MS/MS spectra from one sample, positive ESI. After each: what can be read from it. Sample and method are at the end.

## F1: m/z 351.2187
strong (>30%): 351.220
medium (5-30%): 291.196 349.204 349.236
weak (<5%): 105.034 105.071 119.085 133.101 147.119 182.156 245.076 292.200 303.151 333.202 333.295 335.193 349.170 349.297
Ion formula probably C20H31O5+. Elutes at 5.5 min.

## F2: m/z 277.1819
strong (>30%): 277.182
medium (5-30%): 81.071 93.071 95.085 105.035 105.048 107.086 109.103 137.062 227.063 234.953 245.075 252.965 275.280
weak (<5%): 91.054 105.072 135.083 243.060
The ion is C17H25O3+. This scan alone may not settle the call. Elutes at 5.2 min.

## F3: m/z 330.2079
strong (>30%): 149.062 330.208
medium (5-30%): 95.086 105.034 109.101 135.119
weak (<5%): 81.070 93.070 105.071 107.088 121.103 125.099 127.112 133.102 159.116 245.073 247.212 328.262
The ion is C20H28NO3+. This scan alone may not settle the call. Elutes at 5.5 min.

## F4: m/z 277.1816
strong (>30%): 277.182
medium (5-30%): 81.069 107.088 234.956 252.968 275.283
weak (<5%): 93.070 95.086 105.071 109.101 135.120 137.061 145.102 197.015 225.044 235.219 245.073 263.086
The ion is C17H25O3+. This scan alone may not settle the call. Elutes at 5.2 min.

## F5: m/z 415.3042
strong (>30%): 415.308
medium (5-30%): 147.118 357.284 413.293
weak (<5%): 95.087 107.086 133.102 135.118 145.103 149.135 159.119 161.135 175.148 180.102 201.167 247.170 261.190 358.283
Low-mass fragments fit 135.118 C10H15+, 95.087 C7H11+. Elutes at 5.5 min.

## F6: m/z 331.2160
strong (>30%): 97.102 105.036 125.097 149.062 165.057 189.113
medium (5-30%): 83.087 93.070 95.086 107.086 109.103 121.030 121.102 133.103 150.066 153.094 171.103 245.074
Ion formula probably C17H31O6+. Another ion of the same compound would help confirm this. Confidence 0.74. Elutes at 5.2 min.
Peak assignments: 83.087 C6H11+; 93.070 C7H9+; 95.086 C7H11+; 97.102 C7H13+; 105.036 C7H5O+; 107.086 C8H11+; 109.103 C8H13+; 121.030 C7H5O2+; 121.102 C9H13+; 125.097 C8H13O+; 133.103 C10H13+; 149.062 C9H9O2+; 165.057 C9H9O3+; 171.103 C9H15O3+; 189.113 C9H17O4+

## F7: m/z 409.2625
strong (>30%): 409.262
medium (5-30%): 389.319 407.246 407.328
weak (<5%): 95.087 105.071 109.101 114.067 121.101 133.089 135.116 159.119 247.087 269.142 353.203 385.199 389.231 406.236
Neutral losses: C4H8 to 353.203. Low-mass fragments fit 95.087 C7H11+. Elutes at 5.5 min.

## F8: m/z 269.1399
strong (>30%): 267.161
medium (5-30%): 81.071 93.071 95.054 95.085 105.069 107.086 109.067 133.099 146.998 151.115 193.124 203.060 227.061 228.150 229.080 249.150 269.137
Ion formula probably C14H21O5+. This scan alone may not settle the call. Much of the strong signal is not assigned to this ion. Elutes at 5.3 min.

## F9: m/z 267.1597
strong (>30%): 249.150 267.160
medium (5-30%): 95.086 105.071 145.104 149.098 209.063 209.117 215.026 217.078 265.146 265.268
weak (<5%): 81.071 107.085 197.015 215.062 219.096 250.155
The ion is C15H23O4+. Elutes at 5.5 min.

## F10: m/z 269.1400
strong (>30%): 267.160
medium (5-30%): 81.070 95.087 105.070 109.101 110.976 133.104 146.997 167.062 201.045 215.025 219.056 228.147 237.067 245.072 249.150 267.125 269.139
Ion formula probably C14H21O5+. This scan alone may not settle the call. Much of the strong signal is not assigned to this ion. Elutes at 5.4 min.

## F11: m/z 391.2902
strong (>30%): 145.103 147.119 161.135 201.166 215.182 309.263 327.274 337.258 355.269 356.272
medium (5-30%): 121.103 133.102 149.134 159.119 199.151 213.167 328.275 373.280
Neutral losses: H2O to 373.280, 2 H2O to 355.269, 3 H2O to 337.258, CH2O2 + H2O to 327.274. Low-mass fragments fit 149.134 C11H17+, 121.103 C9H13+. Tentative formulas, best first: C21H43O4S+ (96% of fragment height). Elutes at 5.4 min.

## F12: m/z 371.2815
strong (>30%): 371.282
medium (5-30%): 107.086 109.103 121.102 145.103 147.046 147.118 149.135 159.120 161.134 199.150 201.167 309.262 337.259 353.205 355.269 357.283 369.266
Low-mass fragments fit 121.102 C9H13+, 109.103 C8H13+, 107.086 C8H11+. Elutes at 5.6 min.

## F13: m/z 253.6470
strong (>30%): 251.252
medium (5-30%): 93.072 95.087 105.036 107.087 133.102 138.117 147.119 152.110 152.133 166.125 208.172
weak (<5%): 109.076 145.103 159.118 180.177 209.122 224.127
No annotation. Elutes at 5.4 min.

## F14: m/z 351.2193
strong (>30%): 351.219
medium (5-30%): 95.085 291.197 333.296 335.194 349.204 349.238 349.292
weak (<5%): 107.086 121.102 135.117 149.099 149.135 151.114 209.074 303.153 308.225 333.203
Ion formula probably C20H31O5+. Elutes at 5.5 min.

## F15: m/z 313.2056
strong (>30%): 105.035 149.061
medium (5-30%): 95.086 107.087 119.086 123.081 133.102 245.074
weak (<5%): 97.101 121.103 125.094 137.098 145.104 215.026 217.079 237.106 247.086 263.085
Low-mass fragments fit 107.087 C8H11+. Tentative formulas, best first: C15H29N4OS+ (77% of fragment height). Elutes at 5.3 min.

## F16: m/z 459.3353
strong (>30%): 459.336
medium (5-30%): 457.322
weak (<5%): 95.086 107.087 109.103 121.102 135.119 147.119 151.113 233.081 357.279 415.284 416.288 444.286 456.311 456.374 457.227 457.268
Low-mass fragments fit 135.119 C10H15+, 107.087 C8H11+. Elutes at 5.6 min.

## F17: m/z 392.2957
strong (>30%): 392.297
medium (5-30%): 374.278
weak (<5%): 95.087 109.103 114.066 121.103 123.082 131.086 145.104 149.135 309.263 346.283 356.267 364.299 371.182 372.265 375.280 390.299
Neutral losses: CO to 364.299. Low-mass fragments fit 109.103 C8H13+, 95.087 C7H11+. Elutes at 5.1 min.

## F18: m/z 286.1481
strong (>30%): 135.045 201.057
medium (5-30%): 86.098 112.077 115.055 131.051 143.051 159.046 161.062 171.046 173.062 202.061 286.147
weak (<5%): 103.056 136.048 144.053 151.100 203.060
Tentative formulas, best first: C14H24NO3S+ (81% of fragment height). The first would be C14H23NO3S as [M+H]+. Under C14H24NO3S+: assigned ions: 201.057 C9H13O3S+, 173.062 C8H13O2S+, 171.046 C8H11O2S+, 161.062 C7H13O2S+, 143.051 C10H7O+, 135.045 C8H7O2+, 131.051 C9H7O+, 115.055 C9H7+, 112.077 C6H10NO+, 86.098 C5H12N+. Elutes at 5.5 min.

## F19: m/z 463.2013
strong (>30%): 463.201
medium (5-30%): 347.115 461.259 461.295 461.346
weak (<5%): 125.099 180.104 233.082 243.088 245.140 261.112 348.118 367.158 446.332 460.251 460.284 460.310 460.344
Unassigned. Elutes at 5.3 min.

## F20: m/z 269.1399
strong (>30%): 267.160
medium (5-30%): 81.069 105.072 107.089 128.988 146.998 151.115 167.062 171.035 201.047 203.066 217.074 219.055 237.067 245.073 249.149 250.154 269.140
Probably not a sample metabolite as such: calcium adduct ion, CaC11H26O3Na+. Confidence 0.62. Elutes at 5.4 min.

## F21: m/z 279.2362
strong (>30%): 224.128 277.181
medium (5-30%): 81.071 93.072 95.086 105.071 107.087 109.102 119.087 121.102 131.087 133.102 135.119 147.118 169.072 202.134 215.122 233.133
Ion formula probably C12H31N4O3+. May be an in-source fragment. Much of the strong signal is not assigned to this ion. Elutes at 5.4 min.

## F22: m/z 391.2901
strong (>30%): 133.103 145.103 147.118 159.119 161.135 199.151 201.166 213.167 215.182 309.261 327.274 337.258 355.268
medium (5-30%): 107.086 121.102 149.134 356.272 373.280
Neutral losses: H2O to 373.280, 2 H2O to 355.268, 3 H2O to 337.258, CH2O2 + H2O to 327.274. Low-mass fragments fit 149.134 C11H17+, 121.102 C9H13+, 107.086 C8H11+. Tentative formulas, best first: C21H43O4S+ (100% of fragment height). Elutes at 5.4 min.

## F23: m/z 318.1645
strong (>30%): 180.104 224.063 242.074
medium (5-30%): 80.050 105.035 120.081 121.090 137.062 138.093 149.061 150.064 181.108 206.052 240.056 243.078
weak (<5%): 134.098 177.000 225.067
Low-mass fragments fit 138.093 C8H12NO+, 80.050 C5H6N+. Elutes at 5.4 min.

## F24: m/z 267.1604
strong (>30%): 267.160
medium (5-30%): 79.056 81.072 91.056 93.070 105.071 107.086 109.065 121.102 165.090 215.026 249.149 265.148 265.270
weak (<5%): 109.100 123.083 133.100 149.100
Ion C15H23O4+, likely [M+H]+ of C15H22O4; structure open. Elutes at 5.5 min.

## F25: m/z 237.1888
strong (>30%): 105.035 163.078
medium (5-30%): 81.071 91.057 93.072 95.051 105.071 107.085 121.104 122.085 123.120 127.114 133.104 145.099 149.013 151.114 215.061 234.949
Low-mass fragments fit 95.051 C6H7O+, 81.071 C6H9+. Elutes at 5.3 min.

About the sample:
Source: Homo sapiens
MS platform: impact
Run details: material: Urine; method: C18 RP-UHPLC, positive mode, Bruker Maxis Impact
Dataset: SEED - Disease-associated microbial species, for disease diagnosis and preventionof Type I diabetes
